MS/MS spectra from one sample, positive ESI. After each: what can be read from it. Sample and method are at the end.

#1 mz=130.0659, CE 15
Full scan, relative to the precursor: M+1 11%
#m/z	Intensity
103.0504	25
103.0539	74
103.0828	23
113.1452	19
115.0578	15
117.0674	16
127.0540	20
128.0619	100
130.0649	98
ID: Composition C9H8N+; not identified further. This scan alone may not settle the call. Some main peaks are unassigned, so the spectrum may be mixed. tR 352 s.

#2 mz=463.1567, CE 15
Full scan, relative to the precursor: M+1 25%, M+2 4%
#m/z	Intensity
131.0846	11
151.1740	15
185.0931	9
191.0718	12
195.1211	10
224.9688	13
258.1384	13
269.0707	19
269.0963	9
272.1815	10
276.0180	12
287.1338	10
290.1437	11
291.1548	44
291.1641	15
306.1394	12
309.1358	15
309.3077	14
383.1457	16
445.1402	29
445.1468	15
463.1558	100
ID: Composition C21H28NaO10+; not identified further. This scan alone may not settle the call. tR 356 s.

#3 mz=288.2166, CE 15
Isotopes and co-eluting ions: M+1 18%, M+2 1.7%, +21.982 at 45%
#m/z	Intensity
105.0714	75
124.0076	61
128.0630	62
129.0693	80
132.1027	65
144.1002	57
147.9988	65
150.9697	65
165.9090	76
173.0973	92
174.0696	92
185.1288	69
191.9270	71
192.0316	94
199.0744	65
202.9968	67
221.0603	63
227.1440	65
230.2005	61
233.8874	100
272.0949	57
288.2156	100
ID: Ion formula probably C15H30NO4+. This scan alone may not settle the call. Some main peaks are unassigned, so the spectrum may be mixed. tR 357 s.

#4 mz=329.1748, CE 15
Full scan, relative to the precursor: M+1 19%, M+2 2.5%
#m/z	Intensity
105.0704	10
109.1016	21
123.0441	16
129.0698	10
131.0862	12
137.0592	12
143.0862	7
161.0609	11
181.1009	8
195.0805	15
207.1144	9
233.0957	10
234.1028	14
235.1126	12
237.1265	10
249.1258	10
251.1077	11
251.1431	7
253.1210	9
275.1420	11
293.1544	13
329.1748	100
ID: C20H25O4+; most likely C20H24O4 as [M+H]+. No structure assigned. tR 360 s.
Peak assignments: 105.0704 = C8H9+; 109.1016 = C8H13+; 123.0441 = C7H7O2+; 129.0698 = C10H9+; 131.0862 = C10H11+; 137.0592 = C8H9O2+; 143.0862 = C11H11+; 161.0609 = C10H9O2+; 181.1009 = C14H13+; 195.0805 = C14H11O+; 233.0957 = C17H13O+; 235.1126 = C17H15O+; 237.1265 = C17H17O+; 249.1258 = C18H17O+; 251.1077 = C17H15O2+; 251.1431 = C18H19O+; 253.1210 = C17H17O2+; 275.1420 = C20H19O+; 293.1544 = C20H21O2+; 329.1748 = precursor

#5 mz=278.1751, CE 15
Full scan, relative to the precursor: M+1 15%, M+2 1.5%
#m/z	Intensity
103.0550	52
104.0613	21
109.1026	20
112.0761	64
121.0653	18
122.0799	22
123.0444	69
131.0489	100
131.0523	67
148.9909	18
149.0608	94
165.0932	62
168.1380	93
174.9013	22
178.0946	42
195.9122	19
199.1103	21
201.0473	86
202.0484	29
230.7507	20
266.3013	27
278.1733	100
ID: Composition C16H24NO3+; not identified further. tR 361 s.

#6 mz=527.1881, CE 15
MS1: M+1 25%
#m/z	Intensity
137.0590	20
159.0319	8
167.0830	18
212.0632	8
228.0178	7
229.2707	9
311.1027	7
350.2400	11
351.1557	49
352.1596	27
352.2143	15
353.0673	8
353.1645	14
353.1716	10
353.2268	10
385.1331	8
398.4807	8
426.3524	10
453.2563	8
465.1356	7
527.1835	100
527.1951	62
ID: Ion formula probably C26H32NaO10+. This scan alone may not settle the call. tR 361 s.

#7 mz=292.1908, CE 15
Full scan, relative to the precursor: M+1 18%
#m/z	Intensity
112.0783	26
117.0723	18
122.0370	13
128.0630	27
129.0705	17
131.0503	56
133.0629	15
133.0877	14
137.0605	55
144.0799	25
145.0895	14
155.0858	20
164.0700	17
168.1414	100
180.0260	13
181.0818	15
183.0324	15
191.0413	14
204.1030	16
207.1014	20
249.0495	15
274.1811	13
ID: Ion formula probably C17H26NO3+. tR 364 s.
Peak assignments: 129.0705 = C10H9+; 131.0503 = C9H7O+; 137.0605 = C8H9O2+; 144.0799 = C10H10N+; 155.0858 = C12H11+; 164.0700 = C9H10NO2+; 204.1030 = C12H14NO2+; 207.1014 = C12H15O3+; 274.1811 = C17H24NO2+

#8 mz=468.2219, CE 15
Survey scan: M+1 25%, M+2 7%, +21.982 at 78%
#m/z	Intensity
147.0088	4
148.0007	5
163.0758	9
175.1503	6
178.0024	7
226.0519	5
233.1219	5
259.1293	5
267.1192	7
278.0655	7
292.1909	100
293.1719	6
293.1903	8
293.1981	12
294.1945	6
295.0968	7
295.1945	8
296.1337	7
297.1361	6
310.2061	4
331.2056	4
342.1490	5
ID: C23H34NO9+; most likely C23H33NO9 as [M+H]+. No structure assigned. This scan alone may not settle the call. tR 365 s.
Peak assignments: 163.0758 = C10H11O2+; 226.0519 = C13H8NO3+; 278.0655 = C13H12NO6+; 292.1909 = C17H26NO3+; 293.1903 = C21H25O+; 293.1981 = C14H29O6+; 296.1337 = C11H22NO8+; 297.1361 = C15H21O6+
Structure candidates for C23H33NO9 [M+H]+, most likely first: COc1cc(CCCCC(=O)N2CCCCC2)ccc1OC1OC(C(=O)O)C(O)C(O)C1O (in silico) 16%; something else 84%

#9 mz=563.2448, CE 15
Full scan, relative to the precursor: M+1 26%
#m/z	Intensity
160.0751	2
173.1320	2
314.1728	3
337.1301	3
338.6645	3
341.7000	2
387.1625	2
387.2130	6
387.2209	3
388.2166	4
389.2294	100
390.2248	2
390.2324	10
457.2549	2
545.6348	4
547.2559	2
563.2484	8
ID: Ion formula probably C27H40NaO11+. tR 369 s.
Peak assignments: 387.2130 = C21H32NaO5+; 563.2484 = precursor
Structure candidates for C27H40O11 [M+Na]+, most likely first: Tetrahydroaldosterone-3-glucuronide, CC12CCC(OC3OC(C(=O)O)C(O)C(O)C3O)CC1CCC1C2C2CC3(C(O)O2)C(C(=O)CO)CCC13 4%; CC12CCC(O)CC1CCC1C2C(=O)CC2(C)C1CCC2(O)C(=O)COC1OC(C(=O)O)C(O)C(O)C1O 3%; CC12CCC(OC3OC(C(=O)O)C(O)C(O)C3O)CC1CCC1C2C(=O)CC2(C)C1CCC2(O)C(=O)CO 3%; something else 90%

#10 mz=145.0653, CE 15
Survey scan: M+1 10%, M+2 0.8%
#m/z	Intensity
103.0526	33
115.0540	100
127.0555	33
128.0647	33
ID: C10H9O+; most likely C10H8O as [M+H]+. No structure assigned. tR 370 s.
Peak assignments: 115.0540 = C9H7+; 127.0555 = C10H7+
Structure candidates for C10H8O [M+H]+, most likely first: 2-Naphthalenol, Oc1ccc2ccccc2c1 34%; 1H-azulen-6-one, O=c1ccc2c(cc1)CC=C2 3%; something else 63%

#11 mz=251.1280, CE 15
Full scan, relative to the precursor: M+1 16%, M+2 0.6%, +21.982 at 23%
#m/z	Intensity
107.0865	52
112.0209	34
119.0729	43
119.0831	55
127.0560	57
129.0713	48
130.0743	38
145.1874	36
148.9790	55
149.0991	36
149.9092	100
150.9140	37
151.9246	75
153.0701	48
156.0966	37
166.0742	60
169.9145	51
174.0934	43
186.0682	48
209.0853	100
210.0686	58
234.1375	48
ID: Ion formula probably C14H19O4+. This scan alone may not settle the call. Some main peaks are unassigned, so the spectrum may be mixed. tR 371 s.

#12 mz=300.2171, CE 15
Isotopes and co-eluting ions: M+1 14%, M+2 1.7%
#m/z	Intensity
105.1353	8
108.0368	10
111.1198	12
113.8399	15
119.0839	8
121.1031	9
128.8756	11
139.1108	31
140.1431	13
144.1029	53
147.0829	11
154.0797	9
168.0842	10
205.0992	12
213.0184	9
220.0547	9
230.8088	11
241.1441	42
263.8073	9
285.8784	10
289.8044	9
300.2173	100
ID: Ion formula probably C16H30NO4+. tR 372 s.

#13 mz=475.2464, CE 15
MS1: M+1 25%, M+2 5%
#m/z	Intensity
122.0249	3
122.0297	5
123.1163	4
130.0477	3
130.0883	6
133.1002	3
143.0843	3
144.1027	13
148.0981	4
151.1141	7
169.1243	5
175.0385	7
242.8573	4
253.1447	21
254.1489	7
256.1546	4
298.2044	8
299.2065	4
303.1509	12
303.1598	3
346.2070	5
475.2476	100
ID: C22H39N2O7S+; most likely C22H38N2O7S as [M+H]+. No structure assigned. This scan alone may not settle the call. tR 373 s.
Peak assignments: 122.0249 = C6H4NO2+; 123.1163 = C9H15+; 133.1002 = C10H13+; 143.0843 = C11H11+; 144.1027 = C7H14NO2+; 148.0981 = C6H14NO3+; 175.0385 = C10H7O3+; 253.1447 = C14H21O4+; 256.1546 = C13H22NO4+; 299.2065 = C17H31O2S+; 346.2070 = C17H32NO4S+; 475.2476 = precursor
Structure candidates for C22H38N2O7S [M+H]+, most likely first: CCCCCC=CC(CC(=O)OC(CC(=O)[O-])C[N+](C)(C)C)SCC(NC(C)=O)C(=O)O (in silico) 12%; something else 88%

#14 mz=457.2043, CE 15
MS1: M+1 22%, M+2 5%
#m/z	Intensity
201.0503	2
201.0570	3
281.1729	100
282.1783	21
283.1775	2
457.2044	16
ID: Likely metal adduct ion. tR 373 s.

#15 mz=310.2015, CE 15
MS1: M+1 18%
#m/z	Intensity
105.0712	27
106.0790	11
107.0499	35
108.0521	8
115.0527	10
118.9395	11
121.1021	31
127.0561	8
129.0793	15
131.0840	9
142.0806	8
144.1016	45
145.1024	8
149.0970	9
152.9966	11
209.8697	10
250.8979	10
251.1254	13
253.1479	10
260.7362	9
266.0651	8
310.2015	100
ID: Ion formula probably C17H28NO4+. tR 376 s.

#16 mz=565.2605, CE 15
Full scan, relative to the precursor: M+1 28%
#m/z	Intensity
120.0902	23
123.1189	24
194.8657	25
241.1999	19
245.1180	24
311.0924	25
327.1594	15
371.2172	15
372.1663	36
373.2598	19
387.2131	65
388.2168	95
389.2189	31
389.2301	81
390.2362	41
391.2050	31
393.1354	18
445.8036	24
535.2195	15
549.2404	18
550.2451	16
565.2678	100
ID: Ion formula probably C27H42NaO11+. This scan alone may not settle the call. tR 376 s.

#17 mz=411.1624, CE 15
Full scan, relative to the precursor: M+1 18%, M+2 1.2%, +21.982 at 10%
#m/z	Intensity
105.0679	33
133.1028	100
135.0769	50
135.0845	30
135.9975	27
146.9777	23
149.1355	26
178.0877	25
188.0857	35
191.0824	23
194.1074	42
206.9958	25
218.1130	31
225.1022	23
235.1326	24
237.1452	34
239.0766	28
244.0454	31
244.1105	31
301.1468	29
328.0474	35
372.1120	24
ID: Mass differences fit C6H8O6 to 235.1326. tR 379 s.

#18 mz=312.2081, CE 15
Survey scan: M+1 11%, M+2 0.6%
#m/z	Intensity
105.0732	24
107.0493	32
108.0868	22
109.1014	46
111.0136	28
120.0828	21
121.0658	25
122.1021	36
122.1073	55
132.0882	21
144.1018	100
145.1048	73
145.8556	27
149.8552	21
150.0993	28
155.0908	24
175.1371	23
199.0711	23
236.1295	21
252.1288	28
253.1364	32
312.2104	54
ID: Mass differences fit C3H9N to 253.1364. By mass alone: 121.0658 C8H9O+, 109.1014 C8H13+. tR 380 s.

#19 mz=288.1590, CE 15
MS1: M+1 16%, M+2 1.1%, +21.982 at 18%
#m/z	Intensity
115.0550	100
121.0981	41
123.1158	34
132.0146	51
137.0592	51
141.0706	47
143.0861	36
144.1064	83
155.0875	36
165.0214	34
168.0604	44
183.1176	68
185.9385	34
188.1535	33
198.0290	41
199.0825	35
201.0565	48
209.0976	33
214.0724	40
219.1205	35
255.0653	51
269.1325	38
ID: Ion formula probably C17H22NO3+. Some main peaks are unassigned, so the spectrum may be mixed. tR 382 s.

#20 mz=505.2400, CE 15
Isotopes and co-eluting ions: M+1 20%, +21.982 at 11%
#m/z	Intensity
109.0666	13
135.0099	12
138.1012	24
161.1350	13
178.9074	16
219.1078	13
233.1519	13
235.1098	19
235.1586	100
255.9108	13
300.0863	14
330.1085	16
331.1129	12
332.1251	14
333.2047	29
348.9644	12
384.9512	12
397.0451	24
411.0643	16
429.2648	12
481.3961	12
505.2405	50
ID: Ion formula probably C25H38NaO9+. This scan alone may not settle the call. Some main peaks are unassigned, so the spectrum may be mixed. tR 382 s.

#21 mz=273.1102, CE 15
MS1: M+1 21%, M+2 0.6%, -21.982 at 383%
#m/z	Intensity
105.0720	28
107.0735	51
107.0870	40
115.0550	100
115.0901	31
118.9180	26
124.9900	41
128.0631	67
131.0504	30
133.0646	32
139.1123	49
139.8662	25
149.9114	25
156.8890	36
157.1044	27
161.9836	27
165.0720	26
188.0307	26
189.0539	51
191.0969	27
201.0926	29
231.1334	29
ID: By mass alone: 115.0550 C9H7+, 107.0870 C8H11+. tR 383 s.

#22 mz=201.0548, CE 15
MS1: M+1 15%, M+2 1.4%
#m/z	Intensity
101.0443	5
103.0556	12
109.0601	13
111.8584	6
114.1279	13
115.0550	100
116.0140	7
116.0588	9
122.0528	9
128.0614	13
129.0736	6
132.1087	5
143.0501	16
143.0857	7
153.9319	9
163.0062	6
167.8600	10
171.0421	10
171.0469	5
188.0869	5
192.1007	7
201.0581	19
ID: Ion formula probably C12H9O3+. tR 384 s.
Peak assignments: 103.0556 = C8H7+; 115.0550 = C9H7+; 143.0501 = C10H7O+
Structure candidates for C12H10O4 [M+H-H2O]+, most likely first: Piperic Acid, O=C(O)C=CC=Cc1ccc2c(c1)OCO2 19%; something else 81%

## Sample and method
Acquired on: Waters SYNAPT G2-S
